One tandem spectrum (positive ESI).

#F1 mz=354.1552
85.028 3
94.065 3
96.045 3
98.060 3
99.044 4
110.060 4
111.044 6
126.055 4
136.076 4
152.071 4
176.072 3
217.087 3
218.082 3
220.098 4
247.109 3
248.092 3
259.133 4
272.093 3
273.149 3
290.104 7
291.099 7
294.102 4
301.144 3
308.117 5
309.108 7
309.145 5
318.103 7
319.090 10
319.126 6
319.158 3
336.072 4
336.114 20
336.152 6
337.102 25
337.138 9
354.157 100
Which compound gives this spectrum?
Low-mass fragments fit 152.071 C8H10NO2+, 136.076 C8H10NO+, 126.055 C6H8NO2+, 111.044 C6H7O2+, 110.060 C6H8NO+, 99.044 C5H7O2+, 98.060 C5H8NO+, 96.045 C5H6NO+, 94.065 C6H8N+, 85.028 C4H5O2+. Formula: undetermined. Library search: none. tR 1.0 min.

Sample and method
Source given for the study: environmental samples
Instrument: Q Exactive
Preparation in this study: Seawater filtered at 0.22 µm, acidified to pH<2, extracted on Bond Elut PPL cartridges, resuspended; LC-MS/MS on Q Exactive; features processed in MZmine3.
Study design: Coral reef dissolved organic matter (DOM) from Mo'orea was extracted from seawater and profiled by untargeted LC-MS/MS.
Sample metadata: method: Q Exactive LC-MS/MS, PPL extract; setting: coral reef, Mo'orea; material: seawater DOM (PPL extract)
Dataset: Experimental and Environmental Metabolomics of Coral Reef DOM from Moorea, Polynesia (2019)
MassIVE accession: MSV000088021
